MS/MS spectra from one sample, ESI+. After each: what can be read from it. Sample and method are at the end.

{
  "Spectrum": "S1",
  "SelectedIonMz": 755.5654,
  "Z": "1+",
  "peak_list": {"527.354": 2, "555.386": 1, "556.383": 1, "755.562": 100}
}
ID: Best ion formula, uncertain: C40H81N2NaO7P+. Another ion of the same compound would help confirm this. Retention 790 s.

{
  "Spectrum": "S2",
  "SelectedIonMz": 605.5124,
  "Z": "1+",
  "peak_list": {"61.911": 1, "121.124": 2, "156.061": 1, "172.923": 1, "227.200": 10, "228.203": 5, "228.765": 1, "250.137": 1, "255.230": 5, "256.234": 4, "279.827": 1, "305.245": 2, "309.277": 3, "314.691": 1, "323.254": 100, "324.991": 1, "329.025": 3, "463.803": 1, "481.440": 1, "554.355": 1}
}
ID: Assigned ions: 323.254 C18H36NaO3+, 227.200 C14H27O2+. Best ion formula, uncertain: C36H70NaO5+. Likely class: Fatty Acyls. Retention 777 s.

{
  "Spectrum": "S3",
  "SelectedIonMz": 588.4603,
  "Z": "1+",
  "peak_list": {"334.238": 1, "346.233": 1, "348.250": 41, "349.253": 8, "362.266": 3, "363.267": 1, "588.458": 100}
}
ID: Peaks explained: 362.266 C20H37NNaO3+, 348.250 C19H35NNaO3+. C34H63NNaO5+; most likely C34H63NO5 as [M+Na]+. No structure assigned. Likely class: Carboxylic acids and derivatives. Retention 779 s.
Structure candidates for C34H63NO5 [M+Na]+, most likely first: CC(C)CCCCCCCC=CCCC(=O)OC(CCCCCCCCCCCC(C)C)CC(=O)NCC(=O)O, p=0.30; CCCCCC=CCCCCCCCC(=O)OC(CCCCCCCC)CCCCCCCC(=O)NCC(=O)O, p=0.14; 2-[9-[(Z)-tetradec-9-enoyl]oxyoctadecanoylamino]acetic acid, CCCCC=CCCCCCCCC(=O)OC(CCCCCCCCC)CCCCCCCC(=O)NCC(=O)O, p=0.03; not listed, p=0.53

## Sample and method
Source given for the study: environmental samples
Acquired on: LTQ Orbitrap Elite
Preparation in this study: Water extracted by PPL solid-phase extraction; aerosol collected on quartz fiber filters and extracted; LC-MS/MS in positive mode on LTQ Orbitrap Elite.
Sample: method: LC-MS/MS positive mode, LTQ Orbitrap Elite; extract: PPL solid-phase extraction; setting: surf zone; material: seawater or river water; latitude and longitude as deposited: 32.63 N, 117.14 W
Data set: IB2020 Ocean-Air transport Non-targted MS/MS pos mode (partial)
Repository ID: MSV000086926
